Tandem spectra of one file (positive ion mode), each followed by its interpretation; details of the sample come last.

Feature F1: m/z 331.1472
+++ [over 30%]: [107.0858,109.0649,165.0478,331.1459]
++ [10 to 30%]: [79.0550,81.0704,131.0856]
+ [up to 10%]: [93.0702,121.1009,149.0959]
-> Ion formula probably C18H23N2O2S+. Retention 2.3 min.
Assigned peaks: 331.1459 = precursor; 165.0478 = C8H9N2S+; 149.0959 = C10H13O+; 131.0856 = C10H11+; 121.1009 = C9H13+; 109.0649 = C7H9O+; 107.0858 = C8H11+; 93.0702 = C7H9+; 81.0704 = C6H9+; 79.0550 = C6H7+

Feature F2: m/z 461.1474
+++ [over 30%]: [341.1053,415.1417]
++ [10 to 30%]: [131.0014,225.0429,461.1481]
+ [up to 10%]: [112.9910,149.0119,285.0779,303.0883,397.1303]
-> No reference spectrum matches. Formula candidates: C23H26ClN2O6+ 0.16. Precursor loses CH2O2 to 415.1417. Retention 2.4 min.

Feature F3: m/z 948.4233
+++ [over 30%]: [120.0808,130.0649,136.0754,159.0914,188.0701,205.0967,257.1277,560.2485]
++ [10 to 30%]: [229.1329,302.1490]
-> Likely formula C49H57N9O11 ([M+H]+, ion C49H58N9O11+). Retention 2.4 min.
Assigned peaks: 205.0967 = C11H13N2O2+; 188.0701 = C11H10NO2+; 159.0914 = C10H11N2+; 136.0754 = C8H10NO+; 130.0649 = C9H8N+; 120.0808 = C8H10N+

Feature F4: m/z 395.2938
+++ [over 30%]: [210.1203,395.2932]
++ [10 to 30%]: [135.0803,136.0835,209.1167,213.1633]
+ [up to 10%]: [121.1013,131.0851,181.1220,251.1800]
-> Ion formula probably C27H39O2+. This ion alone may not settle the call. Retention 2.5 min.
Assigned peaks: 395.2932 = precursor; 251.1800 = C19H23+; 213.1633 = C16H21+; 181.1220 = C11H17O2+; 135.0803 = C9H11O+; 131.0851 = C10H11+; 121.1013 = C9H13+

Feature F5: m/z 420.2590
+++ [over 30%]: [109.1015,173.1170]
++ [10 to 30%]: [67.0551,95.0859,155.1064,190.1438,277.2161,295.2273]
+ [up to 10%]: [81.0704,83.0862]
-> Ion formula probably C20H38NO8+. Retention 2.5 min.
Assigned peaks: 295.2273 = C18H31O3+; 277.2161 = C18H29O2+; 190.1438 = C9H20NO3+; 173.1170 = C9H17O3+; 155.1064 = C9H15O2+; 109.1015 = C8H13+; 95.0859 = C7H11+; 83.0862 = C6H11+; 81.0704 = C6H9+; 67.0551 = C5H7+

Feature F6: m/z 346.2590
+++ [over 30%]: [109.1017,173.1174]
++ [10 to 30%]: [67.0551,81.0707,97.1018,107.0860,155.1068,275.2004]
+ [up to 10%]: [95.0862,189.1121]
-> Likely formula C18H32O5 ([M+NH4]+, ion C18H36NO5+). Retention 2.5 min.
Assigned peaks: 275.2004 = C18H27O2+ loss of H9NO3; 189.1121 = C9H17O4+; 173.1174 = C9H17O3+; 155.1068 = C9H15O2+; 109.1017 = C8H13+; 107.0860 = C8H11+; 97.1018 = C7H13+; 95.0862 = C7H11+; 81.0707 = C6H9+; 67.0551 = C5H7+

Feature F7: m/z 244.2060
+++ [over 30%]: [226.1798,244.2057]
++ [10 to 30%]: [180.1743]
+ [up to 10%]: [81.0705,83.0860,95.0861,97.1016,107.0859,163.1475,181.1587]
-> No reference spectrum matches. Formula: undetermined. Fragments with one fitting formula: 107.0859 C8H11+, 97.1016 C7H13+, 95.0861 C7H11+, 83.0860 C6H11+, 81.0705 C6H9+. Retention 2.6 min.

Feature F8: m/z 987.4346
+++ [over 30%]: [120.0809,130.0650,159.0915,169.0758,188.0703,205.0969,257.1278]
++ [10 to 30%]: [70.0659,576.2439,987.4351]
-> Ion formula probably C51H59N10O11+. Retention 2.6 min.
Assigned peaks: 987.4351 = precursor; 205.0969 = C11H13N2O2+; 188.0703 = C11H10NO2+; 169.0758 = C11H9N2+; 159.0915 = C10H11N2+; 130.0650 = C9H8N+; 120.0809 = C8H10N+; 70.0659 = C4H8N+

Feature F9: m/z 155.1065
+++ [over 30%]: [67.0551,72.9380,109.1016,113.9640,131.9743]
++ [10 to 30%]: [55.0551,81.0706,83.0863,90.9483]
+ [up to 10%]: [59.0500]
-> Likely formula C9H14O2 ([M+H]+, ion C9H15O2+). Some main peaks are unassigned, so the spectrum may be mixed. Retention 2.7 min.

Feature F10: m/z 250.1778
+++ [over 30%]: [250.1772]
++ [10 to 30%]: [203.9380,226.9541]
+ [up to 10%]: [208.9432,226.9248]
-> Reads as inorganic or metal-containing ion. Retention 2.9 min.

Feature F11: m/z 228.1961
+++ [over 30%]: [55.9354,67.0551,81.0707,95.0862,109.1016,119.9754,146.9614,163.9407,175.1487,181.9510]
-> The ion is C13H26NO2+. This scan alone may not settle the call. Some main peaks are unassigned, so the spectrum may be mixed. Retention 2.9 min.

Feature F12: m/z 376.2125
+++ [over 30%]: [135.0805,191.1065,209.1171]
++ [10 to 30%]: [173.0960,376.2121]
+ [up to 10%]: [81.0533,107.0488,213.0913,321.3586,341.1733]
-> Likely Bisphenol A (2,3-dihydroxypropyl) glycidyl ether, CC(C)(c1ccc(OCC(O)CO)cc1)c1ccc(OCC2CO2)cc1 (C21H26O5, [M+NH4]+). Retention 3.0 min.
Assigned peaks: 376.2121 = precursor; 341.1733 = C21H25O4+ loss of H2O + NH3; 213.0913 = C14H13O2+; 209.1171 = C12H17O3+ from *C(C)(C)c1ccc(OCC(O)CO)cc1; 191.1065 = C12H15O2+ from *C(C)(C)c1ccc(OCC2CO2)cc1; 173.0960 = C12H13O+; 135.0805 = C9H11O+; 107.0488 = C7H7O+
Structure candidates for C21H26O5 [M+NH4]+, most likely first: 86% Bisphenol A (2,3-dihydroxypropyl) glycidyl ether, CC(C)(c1ccc(OCC(O)CO)cc1)c1ccc(OCC2CO2)cc1; 14% not listed

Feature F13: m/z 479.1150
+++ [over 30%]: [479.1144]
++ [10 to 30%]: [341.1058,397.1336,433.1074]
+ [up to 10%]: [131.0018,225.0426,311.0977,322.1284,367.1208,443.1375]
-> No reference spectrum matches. Formula candidates: C23H25Cl2N2O5+ 0.08. Precursor loses HCl to 443.1375. Retention 3.1 min.

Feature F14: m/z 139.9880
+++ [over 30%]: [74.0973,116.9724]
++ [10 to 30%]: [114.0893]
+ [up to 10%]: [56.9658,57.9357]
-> Reads as inorganic or metal-containing ion. This scan alone may not settle the call. Retention 3.3 min.

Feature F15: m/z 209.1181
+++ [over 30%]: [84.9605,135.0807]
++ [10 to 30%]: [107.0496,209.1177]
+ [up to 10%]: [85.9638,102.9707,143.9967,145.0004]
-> Ion formula probably C12H17O3+. The call may need more than this one scan. Retention 3.3 min.
Assigned peaks: 209.1177 = precursor; 135.0807 = C9H11O+ loss of C3H6O2; 107.0496 = C7H7O+

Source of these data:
Sample origin: Solanum tuberosum
Acquired on: Orbitrap
Study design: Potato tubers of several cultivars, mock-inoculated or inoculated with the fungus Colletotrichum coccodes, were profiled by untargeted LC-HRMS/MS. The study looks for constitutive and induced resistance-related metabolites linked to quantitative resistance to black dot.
Extract: methanol with 1% acetic acid
Material: tuber skin (periderm)
